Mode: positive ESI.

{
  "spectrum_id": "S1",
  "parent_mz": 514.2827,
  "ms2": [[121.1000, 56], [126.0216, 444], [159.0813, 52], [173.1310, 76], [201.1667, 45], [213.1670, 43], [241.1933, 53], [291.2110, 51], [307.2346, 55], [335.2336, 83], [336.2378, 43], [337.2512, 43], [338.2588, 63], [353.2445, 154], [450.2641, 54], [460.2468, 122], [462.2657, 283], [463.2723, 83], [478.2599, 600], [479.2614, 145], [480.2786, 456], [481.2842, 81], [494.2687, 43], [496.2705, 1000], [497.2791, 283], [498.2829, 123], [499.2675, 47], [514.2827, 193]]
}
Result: Likely formula C26H43NO7S ([M+H]+, ion C26H44NO7S+). Likely class: Steroids and steroid derivatives. RT 5.5 min.
Possible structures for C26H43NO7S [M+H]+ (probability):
CC(CCC(=O)NCCS(=O)(=O)O)C1CCC2C3C(=O)C(O)C4CC(O)CCC4(C)C3CCC12C (in silico): 0.11
7-oxo-taurodeoxycholate, CC(CCC(=O)NCCS(=O)(=O)O)C1CCC2C3C(=O)CC4CC(O)CCC4(C)C3CC(O)C12C: 0.09
none of these: 0.80
Annotated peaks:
121.1000: C9H13+
126.0216: C2H8NO3S+
173.1310: C13H17+
201.1667: C12H25S+
213.1670: C13H25S+
241.1933: C18H25+
291.2110: C19H31S+
335.2336: C24H31O+
336.2378: C16H34NO6+
337.2512: C24H33O+
353.2445: C24H33O2+
450.2641: C25H40NO4S+ (CH2O2 + H2O lost)
460.2468: C26H38NO4S+ (3 H2O lost)
478.2599: C26H40NO5S+ (2 H2O lost)
496.2705: C26H42NO6S+ (H2O lost)
497.2791: C26H43NO6S+•
514.2827: C26H44NO7S+ (precursor)

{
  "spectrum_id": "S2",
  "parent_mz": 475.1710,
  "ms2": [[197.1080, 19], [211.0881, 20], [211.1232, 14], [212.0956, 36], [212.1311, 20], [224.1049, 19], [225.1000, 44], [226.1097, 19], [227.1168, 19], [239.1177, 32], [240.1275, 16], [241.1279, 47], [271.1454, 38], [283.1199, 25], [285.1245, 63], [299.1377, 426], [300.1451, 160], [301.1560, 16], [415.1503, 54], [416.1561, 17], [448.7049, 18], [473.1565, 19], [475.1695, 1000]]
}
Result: Precursor loses C2H4O2 to 415.1503, C6H8O6 to 299.1377. RT 5.6 min.

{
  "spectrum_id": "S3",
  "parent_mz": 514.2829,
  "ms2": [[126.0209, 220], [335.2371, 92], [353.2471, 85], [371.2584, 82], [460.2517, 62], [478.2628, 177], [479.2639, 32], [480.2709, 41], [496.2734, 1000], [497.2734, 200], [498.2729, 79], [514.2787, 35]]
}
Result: Ion formula C26H44NO7S+; adduct and structure open. Another ion of the same compound would help confirm this. RT 5.6 min.

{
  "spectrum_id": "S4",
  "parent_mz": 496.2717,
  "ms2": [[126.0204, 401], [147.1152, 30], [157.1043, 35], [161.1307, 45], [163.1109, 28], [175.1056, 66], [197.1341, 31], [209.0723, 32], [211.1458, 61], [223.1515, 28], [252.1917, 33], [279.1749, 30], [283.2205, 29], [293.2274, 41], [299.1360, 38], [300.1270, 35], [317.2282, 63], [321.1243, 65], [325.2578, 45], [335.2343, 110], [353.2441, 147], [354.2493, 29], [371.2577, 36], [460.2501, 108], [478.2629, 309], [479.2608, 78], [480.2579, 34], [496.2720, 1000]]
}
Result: Likely formula C26H41NO6S ([M+H]+, ion C26H42NO6S+). Likely class: Steroids and steroid derivatives. RT 5.6 min.
Possible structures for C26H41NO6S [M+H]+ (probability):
CC(CCC(=O)NCCS(=O)(=O)O)C1CCC2C3CCC4CC(=O)CCC4(C)C3=CC(O)C12C (in silico): 0.10
CC(CCC(=O)NCCS(=O)(=O)O)C1CCC2C3C(=O)C=C4CC(O)CCC4(C)C3CCC12C (in silico): 0.04
CC(CCC(=O)NCCS(=O)(=O)O)C1CCC2C3=C(C(=O)CC21C)C1(C)CCC(O)CC1CC3 (in silico): 0.04
none of these: 0.82
Annotated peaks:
126.0204: C2H8NO3S+
147.1152: C11H15+
157.1043: C9H17S+
161.1307: C12H17+
163.1109: C11H15O+
197.1341: C12H21S+
211.1458: C16H19+
279.1749: C17H27OS+
293.2274: C19H33S+
317.2282: C21H33S+
335.2343: C24H31O+
353.2441: C24H33O2+
460.2501: C26H38NO4S+ (2 H2O lost)
496.2720: C26H42NO6S+ (precursor)

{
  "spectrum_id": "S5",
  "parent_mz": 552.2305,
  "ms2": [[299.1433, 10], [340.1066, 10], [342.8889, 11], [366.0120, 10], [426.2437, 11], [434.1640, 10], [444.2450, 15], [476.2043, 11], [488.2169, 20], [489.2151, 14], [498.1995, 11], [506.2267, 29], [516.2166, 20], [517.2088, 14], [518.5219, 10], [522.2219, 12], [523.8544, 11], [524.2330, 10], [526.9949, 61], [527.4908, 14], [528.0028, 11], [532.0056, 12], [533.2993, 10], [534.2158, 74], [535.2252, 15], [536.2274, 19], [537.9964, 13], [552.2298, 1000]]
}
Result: Precursor loses H2O to 534.2158, CO to 524.2330. RT 5.6 min.

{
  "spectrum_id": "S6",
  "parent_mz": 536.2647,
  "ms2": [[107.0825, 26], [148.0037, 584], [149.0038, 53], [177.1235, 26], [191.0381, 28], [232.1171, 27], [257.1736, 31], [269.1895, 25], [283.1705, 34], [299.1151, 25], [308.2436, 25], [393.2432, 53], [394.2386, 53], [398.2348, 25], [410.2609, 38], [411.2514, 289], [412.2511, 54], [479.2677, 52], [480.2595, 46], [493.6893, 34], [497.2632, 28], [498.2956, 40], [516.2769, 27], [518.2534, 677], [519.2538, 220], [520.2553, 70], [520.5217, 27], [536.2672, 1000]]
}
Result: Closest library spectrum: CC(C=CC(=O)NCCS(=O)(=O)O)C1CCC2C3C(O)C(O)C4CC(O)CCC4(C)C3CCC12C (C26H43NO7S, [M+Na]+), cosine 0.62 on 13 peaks; too weak to name it. Candidate ion formulas, none certain: C26H43NNaO7S+ (score 0.66, explains 71%). The first would be C26H43NO7S as [M+Na]+. Under C26H43NNaO7S+: assigned ions: 518.2534 C26H41NNaO6S+, 412.2511 C22H38NO4S+, 283.1705 C16H27O2S+, 257.1736 C14H25O4+, 232.1171 C10H18NO5+, 148.0037 C2H7NNaO3S+. Precursor loses H2O to 518.2534. RT 5.6 min.

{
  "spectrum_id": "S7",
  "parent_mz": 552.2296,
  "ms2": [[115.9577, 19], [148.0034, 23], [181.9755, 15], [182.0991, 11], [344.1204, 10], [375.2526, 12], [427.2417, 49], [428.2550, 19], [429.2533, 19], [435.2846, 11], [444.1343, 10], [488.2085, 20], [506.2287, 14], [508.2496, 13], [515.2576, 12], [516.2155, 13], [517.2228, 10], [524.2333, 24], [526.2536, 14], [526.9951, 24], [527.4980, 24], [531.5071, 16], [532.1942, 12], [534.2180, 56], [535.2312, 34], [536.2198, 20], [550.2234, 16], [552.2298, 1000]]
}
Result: Precursor loses H2O to 534.2180, CO to 524.2333. RT 5.6 min.

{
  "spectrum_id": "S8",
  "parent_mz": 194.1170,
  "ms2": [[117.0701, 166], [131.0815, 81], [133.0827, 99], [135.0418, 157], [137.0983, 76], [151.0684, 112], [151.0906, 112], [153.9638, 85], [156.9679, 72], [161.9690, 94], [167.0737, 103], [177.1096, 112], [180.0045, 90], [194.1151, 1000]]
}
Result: Tentative composition C11H16NO2+. A better scan would help confirm this. RT 5.6 min.

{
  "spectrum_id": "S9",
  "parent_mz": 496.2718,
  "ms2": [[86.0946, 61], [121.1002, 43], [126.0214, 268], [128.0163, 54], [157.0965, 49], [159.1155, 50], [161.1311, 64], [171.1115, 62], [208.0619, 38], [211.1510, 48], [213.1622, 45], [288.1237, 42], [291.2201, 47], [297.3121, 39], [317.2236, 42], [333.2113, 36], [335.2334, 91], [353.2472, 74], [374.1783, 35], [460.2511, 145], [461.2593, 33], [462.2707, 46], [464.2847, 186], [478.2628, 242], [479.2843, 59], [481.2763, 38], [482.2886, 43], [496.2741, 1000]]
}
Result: Small ions: 161.1311 C12H17+, 159.1155 C12H15+, 121.1002 C9H13+. RT 5.6 min.

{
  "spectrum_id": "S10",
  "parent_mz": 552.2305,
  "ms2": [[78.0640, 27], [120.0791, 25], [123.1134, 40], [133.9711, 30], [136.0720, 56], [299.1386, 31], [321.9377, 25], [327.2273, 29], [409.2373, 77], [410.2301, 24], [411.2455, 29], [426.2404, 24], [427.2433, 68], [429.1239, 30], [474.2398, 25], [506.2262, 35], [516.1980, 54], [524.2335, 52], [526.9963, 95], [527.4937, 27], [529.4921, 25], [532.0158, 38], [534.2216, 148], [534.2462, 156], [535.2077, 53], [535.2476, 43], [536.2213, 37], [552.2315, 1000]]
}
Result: Precursor loses CO to 524.2335. Small ions: 120.0791 C8H10N+. Commonly read as 120.0791 (phenylalanine immonium), though other structures fit. RT 5.6 min.

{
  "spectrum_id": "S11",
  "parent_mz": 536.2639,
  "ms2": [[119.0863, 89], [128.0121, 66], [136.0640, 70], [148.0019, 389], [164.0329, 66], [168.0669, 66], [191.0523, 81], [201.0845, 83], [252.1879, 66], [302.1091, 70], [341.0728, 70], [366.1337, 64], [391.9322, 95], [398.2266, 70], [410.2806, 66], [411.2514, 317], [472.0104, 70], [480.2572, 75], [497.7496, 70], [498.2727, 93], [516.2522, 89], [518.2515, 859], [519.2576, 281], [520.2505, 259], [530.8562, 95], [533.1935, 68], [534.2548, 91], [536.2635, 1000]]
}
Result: Likely formula C26H43NO7S ([M+Na]+, ion C26H43NNaO7S+). RT 5.6 min.
Annotated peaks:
164.0329: C8H6NO3+
168.0669: C5H14NO3S+
398.2266: C22H33NNaO4+
518.2515: C26H41NNaO6S+ (H2O lost)
536.2635: C26H43NNaO7S+ (precursor)

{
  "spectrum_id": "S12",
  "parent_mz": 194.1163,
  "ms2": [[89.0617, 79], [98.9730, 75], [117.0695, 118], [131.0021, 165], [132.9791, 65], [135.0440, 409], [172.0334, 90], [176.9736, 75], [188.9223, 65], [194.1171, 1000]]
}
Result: Tentative composition C11H16NO2+. A better scan would help confirm this. RT 5.7 min.

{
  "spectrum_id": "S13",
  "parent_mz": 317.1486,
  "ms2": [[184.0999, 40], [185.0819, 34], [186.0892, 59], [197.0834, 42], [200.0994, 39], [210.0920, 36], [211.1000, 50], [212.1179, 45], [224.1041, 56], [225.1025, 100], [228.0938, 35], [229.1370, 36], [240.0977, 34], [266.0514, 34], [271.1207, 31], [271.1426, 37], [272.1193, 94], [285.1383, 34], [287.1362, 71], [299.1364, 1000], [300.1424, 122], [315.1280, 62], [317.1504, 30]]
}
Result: Likely formula C17H20N2O4 ([M+H]+, ion C17H21N2O4+). RT 5.7 min.
Annotated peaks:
186.0892: C12H12NO+
287.1362: C16H19N2O3+ (CH2O lost)
299.1364: C17H19N2O3+ (H2O lost)
317.1504: C17H21N2O4+ (precursor)

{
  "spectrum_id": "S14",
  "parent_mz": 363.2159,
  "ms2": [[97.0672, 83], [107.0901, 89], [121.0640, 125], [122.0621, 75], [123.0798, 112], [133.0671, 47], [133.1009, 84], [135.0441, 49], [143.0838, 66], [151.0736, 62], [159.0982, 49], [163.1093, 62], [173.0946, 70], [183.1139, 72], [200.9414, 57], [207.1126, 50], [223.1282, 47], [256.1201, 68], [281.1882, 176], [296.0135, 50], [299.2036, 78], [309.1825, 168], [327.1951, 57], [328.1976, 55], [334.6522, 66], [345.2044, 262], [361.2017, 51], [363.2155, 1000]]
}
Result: Likely formula C21H30O5 ([M+H]+, ion C21H31O5+). RT 5.7 min.

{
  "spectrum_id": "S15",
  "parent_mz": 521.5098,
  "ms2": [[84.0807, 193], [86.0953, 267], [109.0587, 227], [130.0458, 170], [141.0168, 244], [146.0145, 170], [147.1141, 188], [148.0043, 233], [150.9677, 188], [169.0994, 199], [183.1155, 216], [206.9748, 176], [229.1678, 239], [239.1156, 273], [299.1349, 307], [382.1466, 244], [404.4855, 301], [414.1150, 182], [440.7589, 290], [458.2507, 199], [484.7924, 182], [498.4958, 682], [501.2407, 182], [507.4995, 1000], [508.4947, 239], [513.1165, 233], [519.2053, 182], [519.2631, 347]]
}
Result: Small ions: 169.0994 C13H13+, 86.0953 C5H12N+, 84.0807 C5H10N+. Commonly read as 86.0953 (leucine or isoleucine immonium), 84.0807 (lysine or pipecolate immonium), though other structures fit. RT 5.7 min.

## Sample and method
Source: Mus musculus
Acquired on: Bruker impact HD (Q-TOF)
Preparation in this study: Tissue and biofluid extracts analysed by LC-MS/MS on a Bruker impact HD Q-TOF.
Time: embryonic day 17.5
Dataset: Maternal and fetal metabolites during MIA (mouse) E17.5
Keywords: Microbiome, pregnancy, fetomaternal
Accession: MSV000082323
